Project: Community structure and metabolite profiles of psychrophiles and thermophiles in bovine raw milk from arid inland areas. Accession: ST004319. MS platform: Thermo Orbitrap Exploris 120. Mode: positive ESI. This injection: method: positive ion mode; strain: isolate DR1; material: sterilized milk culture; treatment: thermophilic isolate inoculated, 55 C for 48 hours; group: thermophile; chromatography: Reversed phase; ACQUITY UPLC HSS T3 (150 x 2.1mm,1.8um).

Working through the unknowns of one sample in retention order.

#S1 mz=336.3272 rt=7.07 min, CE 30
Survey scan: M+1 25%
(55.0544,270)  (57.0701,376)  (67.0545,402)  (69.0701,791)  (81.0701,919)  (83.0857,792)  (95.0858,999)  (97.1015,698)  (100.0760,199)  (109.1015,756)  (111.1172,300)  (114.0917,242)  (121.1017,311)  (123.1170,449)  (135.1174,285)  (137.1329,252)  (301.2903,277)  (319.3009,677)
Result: A weak lead: FA 22:2 amide, C22H41NO, [M+H]+. (p = 0.61).
Peak assignments: 319.3009 C22H39O+; 301.2903 C22H37+; 137.1329 C10H17+; 135.1174 C10H15+; 123.1170 C9H15+; 121.1017 C9H13+; 114.0917 C6H12NO+; 111.1172 C8H15+; 109.1015 C8H13+; 100.0760 C5H10NO+; 97.1015 C7H13+; 95.0858 C7H11+; 83.0857 C6H11+; 81.0701 C6H9+; 69.0701 C5H9+; 67.0545 C5H7+; 57.0701 C4H9+; 55.0544 C4H7+

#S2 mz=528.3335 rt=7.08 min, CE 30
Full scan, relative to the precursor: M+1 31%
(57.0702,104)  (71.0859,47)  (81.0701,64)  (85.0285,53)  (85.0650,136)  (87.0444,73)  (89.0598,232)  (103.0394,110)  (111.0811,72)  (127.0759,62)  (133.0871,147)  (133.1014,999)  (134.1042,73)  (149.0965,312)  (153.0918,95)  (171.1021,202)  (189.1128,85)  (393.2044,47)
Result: Best ion formula, uncertain: C31H46NO6+. (p = 0.58).
Peak assignments: 189.1128 C9H17O4+; 171.1021 C9H15O3+; 153.0918 C9H13O2+; 149.0965 C10H13O+; 133.1014 C10H13+; 127.0759 C7H11O2+; 111.0811 C7H11O+; 103.0394 C4H7O3+; 87.0444 C4H7O2+; 85.0650 C5H9O+; 85.0285 C4H5O2+; 81.0701 C6H9+; 71.0859 C5H11+; 57.0702 C4H9+

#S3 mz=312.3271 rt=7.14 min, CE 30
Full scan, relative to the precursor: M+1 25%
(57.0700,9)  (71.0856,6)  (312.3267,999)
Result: Ion formula C20H42NO+; adduct and structure open. This scan alone may not settle the call. (p = 0.97).
Peak assignments: 312.3267 C20H42NO+ precursor; 71.0856 C5H11+; 57.0700 C4H9+

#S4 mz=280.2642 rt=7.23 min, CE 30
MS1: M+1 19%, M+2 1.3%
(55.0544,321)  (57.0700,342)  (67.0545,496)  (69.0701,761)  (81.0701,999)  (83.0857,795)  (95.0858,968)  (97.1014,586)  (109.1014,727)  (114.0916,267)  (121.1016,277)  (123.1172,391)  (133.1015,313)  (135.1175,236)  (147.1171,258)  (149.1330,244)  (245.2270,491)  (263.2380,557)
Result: A weak lead: FA 18:2 amide, C18H33NO, [M+H]+. (p = 0.66).
Peak assignments: 263.2380 C18H31O+; 245.2270 C18H29+; 149.1330 C11H17+; 147.1171 C11H15+; 135.1175 C10H15+; 133.1015 C10H13+; 123.1172 C9H15+; 121.1016 C9H13+; 114.0916 C6H12NO+; 109.1014 C8H13+; 97.1014 C7H13+; 95.0858 C7H11+; 83.0857 C6H11+; 81.0701 C6H9+; 69.0701 C5H9+; 67.0545 C5H7+; 57.0700 C4H9+; 55.0544 C4H7+

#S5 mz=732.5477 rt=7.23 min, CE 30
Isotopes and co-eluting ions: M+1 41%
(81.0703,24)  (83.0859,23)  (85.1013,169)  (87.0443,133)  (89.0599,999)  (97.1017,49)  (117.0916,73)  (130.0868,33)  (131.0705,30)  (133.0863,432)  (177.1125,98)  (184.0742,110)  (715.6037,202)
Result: Tentatively CCCCCCCCCCCCOCCOCCOCCOCCOCCOCCOCCOCCOCCOCCOCCOCCO or a related isomer (C36H74O13, [M+NH4]+). Class: Organooxygen compounds. (p = 0.53).
Chance of each structure for C36H74O13 [M+NH4]+: 0.53 CCCCCCCCCCCCOCCOCCOCCOCCOCCOCCOCCOCCOCCOCCOCCOCCO; 0.47 other
Peak assignments: 184.0742 C9H12O4+•; 177.1125 C8H17O4+; 133.0863 C6H13O3+; 117.0916 C6H13O2+; 97.1017 C7H13+; 89.0599 C4H9O2+; 87.0443 C4H7O2+; 85.1013 C6H13+

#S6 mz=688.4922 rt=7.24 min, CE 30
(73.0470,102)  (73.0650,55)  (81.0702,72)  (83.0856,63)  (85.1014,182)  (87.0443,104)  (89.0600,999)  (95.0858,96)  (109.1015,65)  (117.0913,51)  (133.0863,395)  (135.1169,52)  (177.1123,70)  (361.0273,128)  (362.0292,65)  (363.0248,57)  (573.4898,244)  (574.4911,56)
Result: Best ion formula, uncertain: C37H71NO8P+. (p = 0.82) The spectrum may be mixed.
Peak assignments: 135.1169 C10H15+; 117.0913 C6H13O2+; 109.1015 C8H13+; 95.0858 C7H11+; 87.0443 C4H7O2+; 85.1014 C6H13+; 83.0856 C6H11+; 81.0702 C6H9+; 73.0650 C4H9O+

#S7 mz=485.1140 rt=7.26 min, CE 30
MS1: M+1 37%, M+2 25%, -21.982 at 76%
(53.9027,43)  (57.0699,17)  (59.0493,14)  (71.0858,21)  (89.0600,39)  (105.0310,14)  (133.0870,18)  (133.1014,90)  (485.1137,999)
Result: Low-mass fragments fit 133.1014 C10H13+, 89.0600 C4H9O2+, 71.0858 C5H11+, 59.0493 C3H7O+, 57.0699 C4H9+.

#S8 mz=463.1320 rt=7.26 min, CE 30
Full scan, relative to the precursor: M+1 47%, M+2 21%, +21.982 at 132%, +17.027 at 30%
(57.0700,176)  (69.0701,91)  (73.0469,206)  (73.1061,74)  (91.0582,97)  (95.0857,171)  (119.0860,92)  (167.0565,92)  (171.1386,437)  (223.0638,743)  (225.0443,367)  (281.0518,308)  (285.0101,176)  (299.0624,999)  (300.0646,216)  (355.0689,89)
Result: Low-mass fragments fit 171.1386 C10H19O2+, 167.0565 C6H7N4O2+, 119.0860 C9H11+, 95.0857 C7H11+, 69.0701 C5H9+, 57.0700 C4H9+.

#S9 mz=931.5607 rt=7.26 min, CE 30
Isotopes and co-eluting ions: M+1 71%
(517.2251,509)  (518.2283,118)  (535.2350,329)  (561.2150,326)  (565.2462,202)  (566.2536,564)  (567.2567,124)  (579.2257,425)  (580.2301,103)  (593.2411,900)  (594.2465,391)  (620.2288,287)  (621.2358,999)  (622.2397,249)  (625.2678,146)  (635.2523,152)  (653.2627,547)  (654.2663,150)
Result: Best ion formula, uncertain: C56H75N4O8+. (p = 0.54).
Chance of each structure for C56H74N4O8 [M+H]+: 0.16 C=CC1=C(C)C2=NC1=CC1=NC(=C(CC)C1=CO)C=C1N=C3C(=C1C)C(=O)OC(OC)(C(=O)OC)C3=C1NC(=C2)C(C)C1CCC(=O)OCC=C(C)CCCC(C)CCCC(C)CCCC(C)C; 0.13 C=CC1=C(C)C2=NC1=CC1=NC(=C(CC)C1=CO)C=C1N=C(C(C(=O)OC)=C1C)C(C(=O)C(=O)OC)=C1NC(=C2)C(C)C1CCC(=O)OCC=C(C)CCCC(C)CCCC(C)CCCC(C)C; 0.71 other
Peak assignments: 653.2627 C36H37N4O8+; 635.2523 C36H35N4O7+; 625.2678 C35H37N4O7+; 621.2358 C35H33N4O7+; 620.2288 C37H34NO8+; 593.2411 C34H33N4O6+; 579.2257 C33H31N4O6+; 565.2462 C33H33N4O5+; 561.2150 C33H29N4O5+; 517.2251 C32H29N4O3+

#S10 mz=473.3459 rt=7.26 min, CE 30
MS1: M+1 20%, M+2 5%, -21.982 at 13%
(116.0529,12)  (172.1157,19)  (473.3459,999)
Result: Best ion formula, uncertain: C24H50NaO7+. This ion alone may not settle the call.

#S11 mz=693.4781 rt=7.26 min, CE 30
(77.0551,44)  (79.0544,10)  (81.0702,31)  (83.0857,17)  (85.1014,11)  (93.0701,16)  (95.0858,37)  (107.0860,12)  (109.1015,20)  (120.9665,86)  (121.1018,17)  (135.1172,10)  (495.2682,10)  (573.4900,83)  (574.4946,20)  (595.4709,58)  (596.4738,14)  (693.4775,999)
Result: Best ion formula, uncertain: C34H70NaO12+. This ion alone may not settle the call. The spectrum may be mixed.

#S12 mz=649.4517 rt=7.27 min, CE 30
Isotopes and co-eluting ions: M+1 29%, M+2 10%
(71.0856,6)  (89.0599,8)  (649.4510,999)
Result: C32H66NaO11+; most likely C32H66O11 as [M+Na]+. No structure assigned. Class: Organooxygen compounds. This ion alone may not settle the call. (p = 0.84).
Peak assignments: 649.4510 C32H66NaO11+ precursor; 89.0599 C4H9O2+; 71.0856 C5H11+

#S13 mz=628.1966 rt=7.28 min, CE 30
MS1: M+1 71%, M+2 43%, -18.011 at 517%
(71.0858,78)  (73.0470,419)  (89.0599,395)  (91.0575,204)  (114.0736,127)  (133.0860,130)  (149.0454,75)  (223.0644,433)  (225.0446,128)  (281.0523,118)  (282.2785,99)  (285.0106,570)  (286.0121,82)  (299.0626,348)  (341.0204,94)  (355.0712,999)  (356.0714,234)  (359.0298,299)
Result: Low-mass fragments fit 133.0860 C6H13O3+, 89.0599 C4H9O2+, 71.0858 C5H11+.

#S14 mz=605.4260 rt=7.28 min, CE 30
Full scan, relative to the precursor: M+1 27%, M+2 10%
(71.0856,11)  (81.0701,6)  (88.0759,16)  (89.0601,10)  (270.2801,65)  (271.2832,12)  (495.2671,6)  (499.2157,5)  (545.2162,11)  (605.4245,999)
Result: Ion formula C30H62NaO10+; adduct and structure open. This ion alone may not settle the call.

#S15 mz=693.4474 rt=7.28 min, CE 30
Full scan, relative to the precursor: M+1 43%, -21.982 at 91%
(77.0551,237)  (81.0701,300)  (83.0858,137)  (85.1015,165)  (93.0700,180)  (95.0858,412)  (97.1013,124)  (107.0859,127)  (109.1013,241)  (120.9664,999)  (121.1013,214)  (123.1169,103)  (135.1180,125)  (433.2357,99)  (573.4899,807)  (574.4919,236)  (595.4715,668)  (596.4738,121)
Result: Ion formula C37H67NaO8P+; adduct and structure open. Class: Glycerophospholipids. (p = 0.98).
Peak assignments: 595.4715 C37H64NaO4+; 433.2357 C21H38O7P+; 135.1180 C10H15+; 123.1169 C9H15+; 121.1013 C9H13+; 109.1013 C8H13+; 107.0859 C8H11+; 97.1013 C7H13+; 95.0858 C7H11+; 93.0700 C7H9+; 85.1015 C6H13+; 83.0858 C6H11+; 81.0701 C6H9+

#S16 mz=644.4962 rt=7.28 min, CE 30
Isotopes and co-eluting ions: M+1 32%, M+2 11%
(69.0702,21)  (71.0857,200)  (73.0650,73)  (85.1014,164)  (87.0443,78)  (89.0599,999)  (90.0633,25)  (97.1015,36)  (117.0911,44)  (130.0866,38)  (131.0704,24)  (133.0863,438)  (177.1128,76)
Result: Tentatively CCCCCCCCCCCCOCCOCCOCCOCCOCCOCCOCCOCCOCCOCCO or a related isomer (C32H66O11, [M+NH4]+). Class: Organooxygen compounds. (p = 0.53).
Chance of each structure for C32H66O11 [M+NH4]+: 0.53 CCCCCCCCCCCCOCCOCCOCCOCCOCCOCCOCCOCCOCCOCCO; 0.47 other
Peak assignments: 177.1128 C8H17O4+; 133.0863 C6H13O3+; 117.0911 C6H13O2+; 89.0599 C4H9O2+; 87.0443 C4H7O2+; 85.1014 C6H13+; 73.0650 C4H9O+; 71.0857 C5H11+

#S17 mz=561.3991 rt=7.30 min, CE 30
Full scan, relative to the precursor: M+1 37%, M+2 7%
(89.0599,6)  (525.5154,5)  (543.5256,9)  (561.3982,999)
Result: Ion formula C28H58NaO9+; adduct and structure open. This ion alone may not settle the call.

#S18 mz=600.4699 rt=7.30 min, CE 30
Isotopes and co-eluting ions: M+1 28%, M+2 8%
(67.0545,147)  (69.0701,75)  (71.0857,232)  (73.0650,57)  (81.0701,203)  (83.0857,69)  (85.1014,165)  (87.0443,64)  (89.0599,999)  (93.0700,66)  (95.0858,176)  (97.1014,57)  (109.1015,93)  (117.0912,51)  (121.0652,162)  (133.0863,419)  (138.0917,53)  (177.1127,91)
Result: Tentatively Polidocanol, CCCCCCCCCCCCOCCOCCOCCOCCOCCOCCOCCOCCOCCO or a related isomer (C30H62O10, [M+NH4]+). (p = 0.54).
Peak assignments: 177.1127 C8H17O4+; 133.0863 C6H13O3+; 121.0652 C8H9O+; 117.0912 C6H13O2+; 109.1015 C8H13+; 97.1014 C7H13+; 95.0858 C7H11+; 93.0700 C7H9+; 89.0599 C4H9O2+; 87.0443 C4H7O2+; 85.1014 C6H13+; 83.0857 C6H11+; 81.0701 C6H9+; 73.0650 C4H9O+; 71.0857 C5H11+; 69.0701 C5H9+; 67.0545 C5H7+

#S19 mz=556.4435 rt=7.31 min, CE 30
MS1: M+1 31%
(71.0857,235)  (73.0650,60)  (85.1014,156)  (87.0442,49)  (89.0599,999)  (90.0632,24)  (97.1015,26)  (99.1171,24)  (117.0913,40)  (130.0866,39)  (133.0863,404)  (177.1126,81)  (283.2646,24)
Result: Likely Octaethylene glycol monododecyl ether, CCCCCCCCCCCCOCCOCCOCCOCCOCCOCCOCCOCCO or a close isomer (C28H58O9, [M+NH4]+). (p = 0.74).
Chance of each structure for C28H58O9 [M+NH4]+: 0.74 Octaethylene glycol monododecyl ether, CCCCCCCCCCCCOCCOCCOCCOCCOCCOCCOCCOCCO; 0.26 other
Peak assignments: 177.1126 C8H17O4+; 133.0863 C6H13O3+; 117.0913 C6H13O2+; 89.0599 C4H9O2+; 87.0442 C4H7O2+; 85.1014 C6H13+; 73.0650 C4H9O+; 71.0857 C5H11+

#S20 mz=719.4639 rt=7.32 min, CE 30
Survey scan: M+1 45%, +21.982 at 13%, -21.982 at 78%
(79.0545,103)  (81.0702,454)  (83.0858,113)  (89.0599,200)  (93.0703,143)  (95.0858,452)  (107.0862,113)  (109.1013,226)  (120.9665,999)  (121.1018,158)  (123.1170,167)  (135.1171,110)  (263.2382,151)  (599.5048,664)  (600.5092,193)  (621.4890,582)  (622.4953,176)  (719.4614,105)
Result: Best ion formula, uncertain: C39H69NaO8P+.

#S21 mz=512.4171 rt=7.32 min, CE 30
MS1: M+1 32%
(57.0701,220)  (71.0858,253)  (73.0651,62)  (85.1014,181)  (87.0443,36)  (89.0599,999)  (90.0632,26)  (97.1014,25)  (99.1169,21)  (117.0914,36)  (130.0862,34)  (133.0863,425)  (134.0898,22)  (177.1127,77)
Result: Tentatively Dodecylheptaglycol, CCCCCCCCCCCCOCCOCCOCCOCCOCCOCCOCCO or a related isomer (C26H54O8, [M+NH4]+). (p = 0.54).
Chance of each structure for C26H54O8 [M+NH4]+: 0.54 Dodecylheptaglycol, CCCCCCCCCCCCOCCOCCOCCOCCOCCOCCOCCO; 0.46 other
Peak assignments: 177.1127 C8H17O4+; 133.0863 C6H13O3+; 89.0599 C4H9O2+; 85.1014 C6H13+; 73.0651 C4H9O+; 71.0858 C5H11+; 57.0701 C4H9+

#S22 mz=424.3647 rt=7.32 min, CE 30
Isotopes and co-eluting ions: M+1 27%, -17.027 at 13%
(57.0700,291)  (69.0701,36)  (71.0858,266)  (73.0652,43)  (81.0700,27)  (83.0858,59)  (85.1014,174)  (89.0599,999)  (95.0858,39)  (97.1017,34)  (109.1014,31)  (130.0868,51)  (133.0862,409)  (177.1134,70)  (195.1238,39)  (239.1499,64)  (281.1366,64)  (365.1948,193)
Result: Tentatively Laureth-5, CCCCCCCCCCCCOCCOCCOCCOCCOCCO or a related isomer (C22H46O6, [M+NH4]+). (p = 0.67).
Chance of each structure for C22H46O6 [M+NH4]+: 0.67 Laureth-5, CCCCCCCCCCCCOCCOCCOCCOCCOCCO; 0.07 CCCCCC(C)CCCCCOCCOCCOCCOCCOCCO; 0.06 CCCCCCCCC(C)CCOCCOCCOCCOCCOCCO; 0.03 CCCCCCC(C)CCCCOCCOCCOCCOCCOCCO; 0.17 other
Peak assignments: 239.1499 C10H23O6+; 85.1014 C6H13+; 83.0858 C6H11+; 73.0652 C4H9O+; 71.0858 C5H11+; 57.0700 C4H9+

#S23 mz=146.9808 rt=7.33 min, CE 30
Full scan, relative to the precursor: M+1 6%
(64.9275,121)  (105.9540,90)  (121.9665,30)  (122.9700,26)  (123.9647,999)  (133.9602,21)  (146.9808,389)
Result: Probably not a sample metabolite as such: magnesium adduct ion, MgC2H4N2O2Cl+. (p = 0.69)

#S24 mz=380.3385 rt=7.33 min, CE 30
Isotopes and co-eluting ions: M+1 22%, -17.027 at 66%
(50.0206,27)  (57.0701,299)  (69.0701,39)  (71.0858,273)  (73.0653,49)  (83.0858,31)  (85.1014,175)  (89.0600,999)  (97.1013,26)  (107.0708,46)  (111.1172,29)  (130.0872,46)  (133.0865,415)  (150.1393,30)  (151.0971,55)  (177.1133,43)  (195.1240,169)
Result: Likely 3,6,9,12-Tetraoxatetracosan-1-ol, CCCCCCCCCCCCOCCOCCOCCOCCO or a close isomer (C20H42O5, [M+NH4]+). (p = 0.81).
Chance of each structure for C20H42O5 [M+NH4]+: 0.81 3,6,9,12-Tetraoxatetracosan-1-ol, CCCCCCCCCCCCOCCOCCOCCOCCO; 0.05 2-[2-[2-[2-(5-methylundecoxy)ethoxy]ethoxy]ethoxy]ethanol, CCCCCCC(C)CCCCOCCOCCOCCOCCO; 0.14 other
Peak assignments: 195.1240 C8H19O5+; 151.0971 C6H15O4+; 107.0708 C4H11O3+; 85.1014 C6H13+; 73.0653 C4H9O+; 71.0858 C5H11+; 57.0701 C4H9+

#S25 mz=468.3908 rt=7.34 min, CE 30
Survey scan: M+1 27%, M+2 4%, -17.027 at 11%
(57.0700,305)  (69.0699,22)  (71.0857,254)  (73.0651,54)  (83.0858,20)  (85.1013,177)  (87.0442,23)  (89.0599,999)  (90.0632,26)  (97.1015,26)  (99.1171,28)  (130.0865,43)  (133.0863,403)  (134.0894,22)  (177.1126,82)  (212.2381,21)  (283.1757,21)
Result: Tentatively Hexaethylene glycol monododecyl ether, CCCCCCCCCCCCOCCOCCOCCOCCOCCOCCO or a related isomer (C24H50O7, [M+NH4]+). (p = 0.56).
Chance of each structure for C24H50O7 [M+NH4]+: 0.56 Hexaethylene glycol monododecyl ether, CCCCCCCCCCCCOCCOCCOCCOCCOCCOCCO; 0.44 other
Peak assignments: 85.1013 C6H13+; 73.0651 C4H9O+; 71.0857 C5H11+; 57.0700 C4H9+
